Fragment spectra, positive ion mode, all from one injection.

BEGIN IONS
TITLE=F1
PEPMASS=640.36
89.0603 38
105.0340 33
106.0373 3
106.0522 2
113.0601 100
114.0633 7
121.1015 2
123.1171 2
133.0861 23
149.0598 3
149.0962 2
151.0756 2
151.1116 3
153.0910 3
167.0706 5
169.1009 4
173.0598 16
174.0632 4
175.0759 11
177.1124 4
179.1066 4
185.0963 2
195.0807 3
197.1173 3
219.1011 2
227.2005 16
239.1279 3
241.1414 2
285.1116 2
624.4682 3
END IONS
Low-mass fragments fit 113.0601 C6H9O2+, 89.0603 C4H9O2+. Commonly read as 89.0603 (polyethylene glycol unit), though other structures fit. RT = 1082 s

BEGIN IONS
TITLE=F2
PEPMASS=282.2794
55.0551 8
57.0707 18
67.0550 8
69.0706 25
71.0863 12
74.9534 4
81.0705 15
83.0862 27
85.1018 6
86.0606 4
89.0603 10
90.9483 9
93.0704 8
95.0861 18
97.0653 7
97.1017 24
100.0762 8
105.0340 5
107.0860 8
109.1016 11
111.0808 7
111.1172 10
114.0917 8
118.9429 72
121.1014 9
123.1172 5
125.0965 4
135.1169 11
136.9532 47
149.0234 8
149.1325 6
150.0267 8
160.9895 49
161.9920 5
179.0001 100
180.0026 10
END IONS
Low-mass fragments fit 114.0917 C6H12NO+, 111.1172 C8H15+, 111.0808 C7H11O+, 109.1016 C8H13+, 100.0762 C5H10NO+, 97.1017 C7H13+, 97.0653 C6H9O+, 95.0861 C7H11+, 85.1018 C6H13+, 83.0862 C6H11+, 81.0705 C6H9+, 71.0863 C5H11+, 69.0706 C5H9+, 67.0550 C5H7+, 57.0707 C4H9+, 55.0551 C4H7+. RT = 1083 s

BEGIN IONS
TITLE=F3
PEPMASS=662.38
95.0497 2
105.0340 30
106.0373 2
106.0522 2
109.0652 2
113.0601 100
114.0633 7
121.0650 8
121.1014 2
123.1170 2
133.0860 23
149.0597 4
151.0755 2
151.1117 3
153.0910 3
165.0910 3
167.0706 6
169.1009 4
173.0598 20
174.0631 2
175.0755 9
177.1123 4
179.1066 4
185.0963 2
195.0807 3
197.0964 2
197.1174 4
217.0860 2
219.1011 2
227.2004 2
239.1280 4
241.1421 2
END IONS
Low-mass fragments fit 121.0650 C8H9O+, 113.0601 C6H9O2+. RT = 1084 s

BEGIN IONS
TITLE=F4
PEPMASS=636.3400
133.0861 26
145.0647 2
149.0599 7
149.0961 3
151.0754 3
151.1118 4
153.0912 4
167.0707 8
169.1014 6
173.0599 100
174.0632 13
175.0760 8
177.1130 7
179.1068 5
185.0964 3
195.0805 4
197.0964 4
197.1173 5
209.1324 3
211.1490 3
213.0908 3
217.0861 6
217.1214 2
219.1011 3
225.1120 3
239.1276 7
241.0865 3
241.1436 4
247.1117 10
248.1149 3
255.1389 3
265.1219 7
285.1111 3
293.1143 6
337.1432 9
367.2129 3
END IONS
Not annotated. RT = 1085 s

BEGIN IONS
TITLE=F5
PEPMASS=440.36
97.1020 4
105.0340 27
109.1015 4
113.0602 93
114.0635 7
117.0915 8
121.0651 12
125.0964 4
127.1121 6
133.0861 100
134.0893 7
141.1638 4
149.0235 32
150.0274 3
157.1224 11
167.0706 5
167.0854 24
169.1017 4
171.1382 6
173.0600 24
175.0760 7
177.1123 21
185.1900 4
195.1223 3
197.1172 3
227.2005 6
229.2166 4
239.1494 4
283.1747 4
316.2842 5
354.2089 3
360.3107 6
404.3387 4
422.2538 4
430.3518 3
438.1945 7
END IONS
Low-mass fragments fit 127.1121 C8H15O+, 121.0651 C8H9O+, 117.0915 C6H13O2+, 113.0602 C6H9O2+. RT = 1085 s

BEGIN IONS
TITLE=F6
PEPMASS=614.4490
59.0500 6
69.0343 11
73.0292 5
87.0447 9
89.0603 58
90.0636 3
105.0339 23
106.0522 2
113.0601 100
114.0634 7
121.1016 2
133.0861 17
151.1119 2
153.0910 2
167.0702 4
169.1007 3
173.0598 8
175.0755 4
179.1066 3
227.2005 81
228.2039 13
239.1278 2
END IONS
Low-mass fragments fit 113.0601 C6H9O2+, 89.0603 C4H9O2+, 87.0447 C4H7O2+, 73.0292 C3H5O2+, 69.0343 C4H5O+, 59.0500 C3H7O+. Commonly read as 89.0603 (polyethylene glycol unit), though other structures fit. RT = 1086 s

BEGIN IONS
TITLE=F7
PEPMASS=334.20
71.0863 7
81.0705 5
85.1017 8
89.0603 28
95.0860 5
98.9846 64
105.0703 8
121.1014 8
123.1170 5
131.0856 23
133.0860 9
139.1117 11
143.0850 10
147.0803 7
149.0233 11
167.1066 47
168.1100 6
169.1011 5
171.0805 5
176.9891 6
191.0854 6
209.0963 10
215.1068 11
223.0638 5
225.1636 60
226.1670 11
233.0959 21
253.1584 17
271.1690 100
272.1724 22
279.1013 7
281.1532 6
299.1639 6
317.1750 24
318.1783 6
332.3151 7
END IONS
Low-mass fragments fit 131.0856 C10H11+, 123.1170 C9H15+, 121.1014 C9H13+, 105.0703 C8H9+, 95.0860 C7H11+, 89.0603 C4H9O2+, 85.1017 C6H13+, 71.0863 C5H11+. Commonly read as 89.0603 (polyethylene glycol unit), though other structures fit. RT = 1087 s

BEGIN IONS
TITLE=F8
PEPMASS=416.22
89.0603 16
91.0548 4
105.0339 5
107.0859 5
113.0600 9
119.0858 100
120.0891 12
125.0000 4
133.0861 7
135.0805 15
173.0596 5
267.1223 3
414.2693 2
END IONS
Low-mass fragments fit 119.0858 C9H11+, 113.0600 C6H9O2+, 107.0859 C8H11+, 89.0603 C4H9O2+. Commonly read as 89.0603 (polyethylene glycol unit), though other structures fit. RT = 1088 s

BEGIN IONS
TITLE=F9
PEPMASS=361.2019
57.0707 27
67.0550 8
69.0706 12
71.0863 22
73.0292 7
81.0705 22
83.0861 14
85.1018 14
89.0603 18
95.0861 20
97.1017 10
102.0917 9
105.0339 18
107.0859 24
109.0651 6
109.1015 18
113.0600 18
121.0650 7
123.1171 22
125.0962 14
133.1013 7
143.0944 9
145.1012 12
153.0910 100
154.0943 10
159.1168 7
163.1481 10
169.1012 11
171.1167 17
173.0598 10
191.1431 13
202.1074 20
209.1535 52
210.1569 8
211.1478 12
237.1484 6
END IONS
Low-mass fragments fit 123.1171 C9H15+, 121.0650 C8H9O+, 113.0600 C6H9O2+, 109.1015 C8H13+, 109.0651 C7H9O+, 107.0859 C8H11+, 102.0917 C5H12NO+, 97.1017 C7H13+, 95.0861 C7H11+, 89.0603 C4H9O2+, 85.1018 C6H13+, 83.0861 C6H11+, 81.0705 C6H9+, 73.0292 C3H5O2+, 71.0863 C5H11+, 69.0706 C5H9+, 67.0550 C5H7+, 57.0707 C4H9+. Commonly read as 89.0603 (polyethylene glycol unit), though other structures fit. RT = 1090 s

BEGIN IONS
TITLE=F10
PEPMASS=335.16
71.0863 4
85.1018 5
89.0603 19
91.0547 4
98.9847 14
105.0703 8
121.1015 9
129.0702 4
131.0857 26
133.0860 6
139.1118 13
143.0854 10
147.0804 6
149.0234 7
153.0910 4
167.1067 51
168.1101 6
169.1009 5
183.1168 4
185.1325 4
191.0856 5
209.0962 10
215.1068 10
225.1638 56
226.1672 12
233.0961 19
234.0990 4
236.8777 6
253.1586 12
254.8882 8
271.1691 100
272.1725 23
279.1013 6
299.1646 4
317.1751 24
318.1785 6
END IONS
Low-mass fragments fit 131.0857 C10H11+, 121.1015 C9H13+, 105.0703 C8H9+, 89.0603 C4H9O2+, 85.1018 C6H13+. Commonly read as 89.0603 (polyethylene glycol unit), though other structures fit. RT = 1092 s

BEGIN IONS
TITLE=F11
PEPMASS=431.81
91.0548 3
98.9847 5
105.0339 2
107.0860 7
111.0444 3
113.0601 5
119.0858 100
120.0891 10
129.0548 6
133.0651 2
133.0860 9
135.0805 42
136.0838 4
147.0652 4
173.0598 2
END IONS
Low-mass fragments fit 119.0858 C9H11+, 107.0860 C8H11+. RT = 1092 s

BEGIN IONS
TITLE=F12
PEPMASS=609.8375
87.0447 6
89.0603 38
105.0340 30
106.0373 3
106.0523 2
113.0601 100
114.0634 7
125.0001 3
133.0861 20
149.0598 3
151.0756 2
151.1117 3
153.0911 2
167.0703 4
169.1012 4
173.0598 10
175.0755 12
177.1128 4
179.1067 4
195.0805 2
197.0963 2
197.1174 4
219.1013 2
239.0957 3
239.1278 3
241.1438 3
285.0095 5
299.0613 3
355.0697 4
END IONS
Low-mass fragments fit 113.0601 C6H9O2+, 89.0603 C4H9O2+, 87.0447 C4H7O2+. Commonly read as 89.0603 (polyethylene glycol unit), though other structures fit. RT = 1093 s

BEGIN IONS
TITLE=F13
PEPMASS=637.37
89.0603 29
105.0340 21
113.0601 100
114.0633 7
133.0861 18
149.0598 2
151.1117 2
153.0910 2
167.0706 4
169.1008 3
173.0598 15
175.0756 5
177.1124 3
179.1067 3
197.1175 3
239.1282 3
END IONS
Low-mass fragments fit 113.0601 C6H9O2+, 89.0603 C4H9O2+. Commonly read as 89.0603 (polyethylene glycol unit), though other structures fit. RT = 1093 s

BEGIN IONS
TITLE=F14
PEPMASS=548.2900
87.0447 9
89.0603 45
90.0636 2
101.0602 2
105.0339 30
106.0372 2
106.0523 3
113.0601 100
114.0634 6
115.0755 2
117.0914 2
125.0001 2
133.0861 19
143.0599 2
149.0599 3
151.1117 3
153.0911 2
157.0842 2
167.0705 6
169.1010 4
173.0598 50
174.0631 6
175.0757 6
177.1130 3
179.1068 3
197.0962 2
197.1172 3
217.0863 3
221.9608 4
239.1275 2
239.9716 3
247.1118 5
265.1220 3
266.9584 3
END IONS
Low-mass fragments fit 113.0601 C6H9O2+, 89.0603 C4H9O2+, 87.0447 C4H7O2+. Commonly read as 89.0603 (polyethylene glycol unit), though other structures fit. RT = 1094 s

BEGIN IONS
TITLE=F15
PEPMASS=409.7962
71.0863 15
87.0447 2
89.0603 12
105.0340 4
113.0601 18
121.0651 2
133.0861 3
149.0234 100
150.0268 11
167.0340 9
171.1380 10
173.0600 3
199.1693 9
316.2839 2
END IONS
Low-mass fragments fit 113.0601 C6H9O2+, 89.0603 C4H9O2+, 71.0863 C5H11+. RT = 1095 s

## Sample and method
Species: Theonella swinhoei
MS platform: Q Exactive
Preparation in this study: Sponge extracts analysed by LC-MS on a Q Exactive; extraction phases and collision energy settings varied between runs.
Project: Theonella swinhoei (white chemotype)
